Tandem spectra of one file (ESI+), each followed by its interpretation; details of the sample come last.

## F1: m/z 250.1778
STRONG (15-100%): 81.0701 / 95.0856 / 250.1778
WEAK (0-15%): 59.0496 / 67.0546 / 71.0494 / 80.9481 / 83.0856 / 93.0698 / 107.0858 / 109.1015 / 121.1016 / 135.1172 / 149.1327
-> Ion C13H25NNaO2+, likely [M+Na]+ of C13H25NO2; structure open. Another ion of the same compound would help confirm this. (p = 0.78). RT 5.4 min.
Fragment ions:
m/z 59.0496 C3H7O+
m/z 67.0546 C5H7+
m/z 71.0494 C4H7O+
m/z 81.0701 C6H9+
m/z 83.0856 C6H11+
m/z 93.0698 C7H9+
m/z 95.0856 C7H11+
m/z 107.0858 C8H11+
m/z 109.1015 C8H13+
m/z 121.1016 C9H13+
m/z 135.1172 C10H15+
m/z 149.1327 C11H17+
m/z 250.1778 C13H25NNaO2+ (precursor)

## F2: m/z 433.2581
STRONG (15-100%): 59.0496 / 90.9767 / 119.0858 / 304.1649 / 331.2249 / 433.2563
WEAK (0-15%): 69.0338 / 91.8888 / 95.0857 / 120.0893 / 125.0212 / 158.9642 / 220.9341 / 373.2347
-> Ion C23H38NaO6+, likely [M+Na]+ of C23H38O6; structure open. A better scan would help confirm this. (p = 0.71). RT 5.4 min.
Fragment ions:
m/z 59.0496 C3H7O+
m/z 69.0338 C4H5O+
m/z 95.0857 C7H11+
m/z 119.0858 C9H11+
m/z 125.0212 C4H6NaO3+
m/z 304.1649 C16H25NaO4+•
m/z 331.2249 C19H32NaO3+
m/z 373.2347 C21H34NaO4+ (loss of C2H4O2)
m/z 433.2563 C23H38NaO6+ (precursor)

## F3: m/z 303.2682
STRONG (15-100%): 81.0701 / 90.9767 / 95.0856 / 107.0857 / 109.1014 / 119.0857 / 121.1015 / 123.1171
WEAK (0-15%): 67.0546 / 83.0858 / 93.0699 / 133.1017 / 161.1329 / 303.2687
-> Ion formula C21H35O+; adduct and structure open. (p = 0.99). RT 5.4 min.
Fragment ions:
m/z 67.0546 C5H7+
m/z 81.0701 C6H9+
m/z 83.0858 C6H11+
m/z 93.0699 C7H9+
m/z 95.0856 C7H11+
m/z 107.0857 C8H11+
m/z 109.1014 C8H13+
m/z 119.0857 C9H11+
m/z 121.1015 C9H13+
m/z 123.1171 C9H15+
m/z 133.1017 C10H13+
m/z 161.1329 C12H17+
m/z 303.2687 C21H35O+ (precursor)

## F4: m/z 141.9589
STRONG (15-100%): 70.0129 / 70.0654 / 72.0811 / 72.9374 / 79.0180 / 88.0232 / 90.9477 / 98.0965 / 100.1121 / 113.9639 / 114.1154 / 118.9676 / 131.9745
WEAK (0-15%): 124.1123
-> Precursor loses CO to 113.9639. Formula: undetermined. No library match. RT 5.4 min.

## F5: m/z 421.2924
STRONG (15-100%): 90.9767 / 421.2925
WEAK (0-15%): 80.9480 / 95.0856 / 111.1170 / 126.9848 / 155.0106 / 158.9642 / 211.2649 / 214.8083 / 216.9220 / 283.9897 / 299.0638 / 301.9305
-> Ion formula probably C23H42NaO5+. Another ion of the same compound would help confirm this. RT 5.4 min.

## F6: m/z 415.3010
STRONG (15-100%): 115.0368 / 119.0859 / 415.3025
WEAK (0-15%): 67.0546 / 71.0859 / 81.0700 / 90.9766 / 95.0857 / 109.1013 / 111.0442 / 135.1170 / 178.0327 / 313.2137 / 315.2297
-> By mass alone: 135.1170 C10H15+, 119.0859 C9H11+, 111.0442 C6H7O2+, 109.1013 C8H13+, 95.0857 C7H11+, 81.0700 C6H9+, 71.0859 C5H11+, 67.0546 C5H7+. Formula: undetermined. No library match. RT 5.4 min.

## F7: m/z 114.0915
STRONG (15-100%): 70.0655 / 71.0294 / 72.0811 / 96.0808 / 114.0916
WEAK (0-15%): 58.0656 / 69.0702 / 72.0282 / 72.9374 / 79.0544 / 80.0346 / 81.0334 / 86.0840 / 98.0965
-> Ion C6H12NO+, likely [M+H]+ of C6H11NO; structure open. RT 5.4 min.

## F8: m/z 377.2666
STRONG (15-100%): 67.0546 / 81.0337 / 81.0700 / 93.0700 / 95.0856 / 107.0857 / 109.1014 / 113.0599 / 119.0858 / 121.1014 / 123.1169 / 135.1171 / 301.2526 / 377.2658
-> A weak lead: MG 18:2, C21H38O4, [M+Na]+. (p = 0.62). RT 5.5 min.
Fragment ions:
m/z 67.0546 C5H7+
m/z 81.0337 C5H5O+
m/z 81.0700 C6H9+
m/z 93.0700 C7H9+
m/z 95.0856 C7H11+
m/z 107.0857 C8H11+
m/z 109.1014 C8H13+
m/z 113.0599 C6H9O2+
m/z 119.0858 C9H11+
m/z 121.1014 C9H13+
m/z 123.1169 C9H15+
m/z 135.1171 C10H15+
m/z 301.2526 C21H33O+ (loss of H5NaO3)
m/z 377.2658 C21H38NaO4+ (precursor)

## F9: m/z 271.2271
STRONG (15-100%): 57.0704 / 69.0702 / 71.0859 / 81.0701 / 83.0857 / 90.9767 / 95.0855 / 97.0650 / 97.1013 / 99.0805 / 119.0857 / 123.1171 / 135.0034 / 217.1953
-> Ion C16H31O3+, likely [M+H]+ of C16H30O3; structure open. (p = 0.73). RT 5.5 min.
Fragment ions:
m/z 57.0704 C4H9+
m/z 69.0702 C5H9+
m/z 71.0859 C5H11+
m/z 81.0701 C6H9+
m/z 83.0857 C6H11+
m/z 95.0855 C7H11+
m/z 97.0650 C6H9O+
m/z 97.1013 C7H13+
m/z 99.0805 C6H11O+
m/z 119.0857 C9H11+
m/z 123.1171 C9H15+
m/z 217.1953 C16H25+ (loss of 3 H2O)

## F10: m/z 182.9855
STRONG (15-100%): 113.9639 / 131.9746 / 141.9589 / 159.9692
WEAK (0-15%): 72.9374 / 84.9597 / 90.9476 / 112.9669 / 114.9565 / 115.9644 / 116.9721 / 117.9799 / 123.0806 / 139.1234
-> Reads as inorganic or metal-containing ion. (p = 0.80). RT 5.5 min.

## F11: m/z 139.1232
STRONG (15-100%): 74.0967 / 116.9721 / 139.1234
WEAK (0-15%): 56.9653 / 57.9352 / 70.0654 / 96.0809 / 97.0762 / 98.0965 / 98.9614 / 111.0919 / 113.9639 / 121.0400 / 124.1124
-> Ion formula probably C8H15N2+. The call may need more than this one scan. (p = 0.78). RT 5.5 min.
Fragment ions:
m/z 70.0654 C4H8N+ (loss of C4H7N)
m/z 74.0967 C4H12N+ (loss of C4H3N)
m/z 96.0809 C6H10N+ (loss of C2H5N)
m/z 97.0762 C5H9N2+ (loss of C3H6)
m/z 98.0965 C6H12N+ (loss of C2H3N)
m/z 111.0919 C6H11N2+ (loss of C2H4)
m/z 139.1234 C8H15N2+ (precursor)

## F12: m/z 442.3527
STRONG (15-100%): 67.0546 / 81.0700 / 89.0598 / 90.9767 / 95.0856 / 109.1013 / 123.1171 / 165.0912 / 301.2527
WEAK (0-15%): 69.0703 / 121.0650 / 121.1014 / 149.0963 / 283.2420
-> Candidate ion formulas, none certain: C25H48NO5+, score 0.79. Assuming C25H48NO5+: fragment formulas: 165.0912 C10H13O2+, 149.0963 C10H13O+, 123.1171 C9H15+, 121.1014 C9H13+, 121.0650 C8H9O+, 109.1013 C8H13+, 95.0856 C7H11+, 81.0700 C6H9+, 69.0703 C5H9+, 67.0546 C5H7+. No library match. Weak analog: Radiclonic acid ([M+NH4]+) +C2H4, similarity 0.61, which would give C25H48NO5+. RT 5.5 min.

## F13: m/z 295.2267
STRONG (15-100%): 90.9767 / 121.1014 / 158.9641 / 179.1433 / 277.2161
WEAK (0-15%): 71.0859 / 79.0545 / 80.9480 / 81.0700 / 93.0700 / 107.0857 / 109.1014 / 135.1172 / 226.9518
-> Ion C18H31O3+, likely [M+H]+ of C18H30O3; structure open. Much of the strong signal is not assigned to this ion. RT 5.5 min.

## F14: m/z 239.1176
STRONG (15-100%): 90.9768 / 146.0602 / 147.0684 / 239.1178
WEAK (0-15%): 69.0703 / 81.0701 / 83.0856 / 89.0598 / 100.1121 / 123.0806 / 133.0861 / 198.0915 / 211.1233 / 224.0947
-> Ion formula probably C15H15N2O+. A better scan would help confirm this. (p = 0.72). RT 5.6 min.
Fragment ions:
m/z 69.0703 C5H9+
m/z 81.0701 C6H9+
m/z 123.0806 C8H11O+
m/z 146.0602 C9H8NO+ (loss of C6H7N)
m/z 147.0684 C9H9NO+•
m/z 198.0915 C13H12NO+ (loss of C2H3N)
m/z 211.1233 C14H15N2+ (loss of CO)
m/z 224.0947 C14H12N2O+•
m/z 239.1178 C15H15N2O+ (precursor)

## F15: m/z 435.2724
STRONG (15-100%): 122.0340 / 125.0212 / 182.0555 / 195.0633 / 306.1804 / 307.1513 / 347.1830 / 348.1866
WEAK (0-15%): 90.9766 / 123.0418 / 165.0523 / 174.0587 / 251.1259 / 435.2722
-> Ion C23H40NaO6+, likely [M+Na]+ of C23H40O6; structure open. A better scan would help confirm this. (p = 0.84). RT 5.6 min.
Fragment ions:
m/z 123.0418 C5H8NaO2+
m/z 125.0212 C4H6NaO3+
m/z 165.0523 C7H10NaO3+
m/z 195.0633 C8H12NaO4+
m/z 251.1259 C12H20NaO4+
m/z 307.1513 C15H24NaO5+
m/z 347.1830 C18H28NaO5+ (loss of C5H12O)
m/z 435.2722 C23H40NaO6+ (precursor)

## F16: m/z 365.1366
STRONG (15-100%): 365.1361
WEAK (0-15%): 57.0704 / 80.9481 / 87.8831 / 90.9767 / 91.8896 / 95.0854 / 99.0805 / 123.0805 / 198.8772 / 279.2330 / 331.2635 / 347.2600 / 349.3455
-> Ion formula probably C20H22NaO5+. A better scan would help confirm this. RT 5.6 min.

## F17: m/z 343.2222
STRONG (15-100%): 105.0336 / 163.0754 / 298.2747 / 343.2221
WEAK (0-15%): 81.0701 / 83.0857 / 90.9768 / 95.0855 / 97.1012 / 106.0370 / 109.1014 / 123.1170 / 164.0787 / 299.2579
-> By mass alone: 123.1170 C9H15+, 109.1014 C8H13+, 97.1012 C7H13+, 95.0855 C7H11+, 83.0857 C6H11+, 81.0701 C6H9+. Candidate ion formulas, none certain: C17H31N2O5+, score 0.11. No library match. RT 5.6 min.

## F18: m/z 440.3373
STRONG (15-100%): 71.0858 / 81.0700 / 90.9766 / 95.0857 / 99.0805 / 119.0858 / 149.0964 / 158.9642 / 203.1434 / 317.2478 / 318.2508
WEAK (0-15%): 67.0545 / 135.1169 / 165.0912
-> Ion formula probably C25H46NO5+. The call may need more than this one scan. Much of the strong signal is not assigned to this ion. RT 5.6 min.

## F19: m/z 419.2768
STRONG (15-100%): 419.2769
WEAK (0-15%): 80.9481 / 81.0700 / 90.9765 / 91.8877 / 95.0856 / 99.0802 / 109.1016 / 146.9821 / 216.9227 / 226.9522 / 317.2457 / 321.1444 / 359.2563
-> Ion formula probably C23H40NaO5+. A better scan would help confirm this. RT 5.6 min.

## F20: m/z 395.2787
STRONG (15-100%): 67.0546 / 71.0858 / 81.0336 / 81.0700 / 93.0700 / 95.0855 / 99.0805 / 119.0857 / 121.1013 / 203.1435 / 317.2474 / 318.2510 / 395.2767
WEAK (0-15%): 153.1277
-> Ion formula probably C23H39O5+. Another ion of the same compound would help confirm this. (p = 0.51). RT 5.6 min.
Fragment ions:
m/z 67.0546 C5H7+
m/z 71.0858 C5H11+
m/z 81.0336 C5H5O+
m/z 81.0700 C6H9+
m/z 93.0700 C7H9+
m/z 95.0855 C7H11+
m/z 99.0805 C6H11O+
m/z 119.0857 C9H11+
m/z 121.1013 C9H13+
m/z 153.1277 C10H17O+
m/z 203.1435 C14H19O+
m/z 317.2474 C21H33O2+ (loss of C2H6O3)
m/z 395.2767 C23H39O5+ (precursor)

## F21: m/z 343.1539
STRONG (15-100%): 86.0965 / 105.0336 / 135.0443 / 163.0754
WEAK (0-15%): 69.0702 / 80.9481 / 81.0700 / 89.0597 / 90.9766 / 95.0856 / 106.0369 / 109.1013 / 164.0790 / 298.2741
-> By mass alone: 109.1013 C8H13+, 95.0856 C7H11+, 89.0597 C4H9O2+, 86.0965 C5H12N+, 81.0700 C6H9+, 69.0702 C5H9+. Formula: undetermined. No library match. RT 5.7 min.

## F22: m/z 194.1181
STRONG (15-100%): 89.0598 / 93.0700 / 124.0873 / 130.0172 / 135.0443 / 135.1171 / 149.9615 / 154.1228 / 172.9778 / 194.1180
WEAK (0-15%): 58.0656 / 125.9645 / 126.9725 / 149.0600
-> Ion formula probably C11H16NO2+. A better scan would help confirm this. (p = 0.78). RT 5.7 min.
Fragment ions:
m/z 58.0656 C3H8N+
m/z 93.0700 C7H9+
m/z 135.0443 C8H7O2+ (loss of C3H9N)
m/z 135.1171 C10H15+ (loss of CHNO2)
m/z 149.0600 C9H9O2+ (loss of C2H7N)
m/z 194.1180 C11H16NO2+ (precursor)
Ranked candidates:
(3-carboxyphenyl)methyl-trimethylazanium, C[N+](C)(C)Cc1cccc(C(=O)O)c1 as [M]+ 0.24
(4-carboxyphenyl)methyl-trimethylazanium, C[N+](C)(C)Cc1ccc(C(=O)O)cc1 as [M]+ 0.13
1,3-Benzodioxolylbutanamine, CCC(N)Cc1ccc2c(c1)OCO2 as [M+H]+ 0.05
not listed 0.58

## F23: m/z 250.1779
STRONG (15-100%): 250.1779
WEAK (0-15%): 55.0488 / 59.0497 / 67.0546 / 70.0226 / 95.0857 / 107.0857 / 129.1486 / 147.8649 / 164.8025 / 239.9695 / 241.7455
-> Ion formula C13H25NNaO2+; adduct and structure open. Another ion of the same compound would help confirm this. RT 5.7 min.

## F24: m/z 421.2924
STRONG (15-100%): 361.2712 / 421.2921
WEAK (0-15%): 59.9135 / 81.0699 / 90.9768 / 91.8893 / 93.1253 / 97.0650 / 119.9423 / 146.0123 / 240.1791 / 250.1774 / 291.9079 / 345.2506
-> Ion formula probably C23H42NaO5+. A better scan would help confirm this. RT 5.7 min.

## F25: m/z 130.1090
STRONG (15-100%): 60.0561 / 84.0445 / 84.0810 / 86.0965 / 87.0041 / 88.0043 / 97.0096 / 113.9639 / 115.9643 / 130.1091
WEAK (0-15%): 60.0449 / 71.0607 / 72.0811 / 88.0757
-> Ion formula probably C4H12N5+. Much of the strong signal is not assigned to this ion. RT 5.7 min.

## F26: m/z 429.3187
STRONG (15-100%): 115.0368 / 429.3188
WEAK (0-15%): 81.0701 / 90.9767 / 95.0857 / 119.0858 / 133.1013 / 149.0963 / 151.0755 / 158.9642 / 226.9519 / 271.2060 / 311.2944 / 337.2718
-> Ion C22H46NaO6+, likely [M+Na]+ of C22H46O6; structure open. A better scan would help confirm this. (p = 0.70). RT 5.7 min.
Fragment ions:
m/z 81.0701 C6H9+
m/z 95.0857 C7H11+
m/z 115.0368 C3H8NaO3+
m/z 119.0858 C9H11+
m/z 133.1013 C10H13+
m/z 149.0963 C10H13O+
m/z 151.0755 C9H11O2+
m/z 311.2944 C20H39O2+
m/z 337.2718 C19H38NaO3+ (loss of C3H8O3)
m/z 429.3188 C22H46NaO6+ (precursor)

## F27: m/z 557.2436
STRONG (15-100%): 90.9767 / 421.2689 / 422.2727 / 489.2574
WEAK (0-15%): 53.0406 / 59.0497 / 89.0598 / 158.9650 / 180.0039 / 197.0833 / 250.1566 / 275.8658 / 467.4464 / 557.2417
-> By mass alone: 89.0598 C4H9O2+, 59.0497 C3H7O+. Formula: undetermined. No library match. RT 5.8 min.

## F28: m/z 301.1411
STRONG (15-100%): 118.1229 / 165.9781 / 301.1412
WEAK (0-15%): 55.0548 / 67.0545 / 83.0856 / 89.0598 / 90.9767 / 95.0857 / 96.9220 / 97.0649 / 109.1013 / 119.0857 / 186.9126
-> Ion formula probably C16H22NaO4+. A better scan would help confirm this. RT 5.8 min.

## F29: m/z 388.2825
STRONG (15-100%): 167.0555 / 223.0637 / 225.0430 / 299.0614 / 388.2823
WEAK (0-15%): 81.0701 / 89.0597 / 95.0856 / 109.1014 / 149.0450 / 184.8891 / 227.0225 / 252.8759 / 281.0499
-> By mass alone: 149.0450 C5H9O5+, 109.1014 C8H13+, 95.0856 C7H11+, 89.0597 C4H9O2+, 81.0701 C6H9+. Formula: undetermined. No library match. RT 5.8 min.
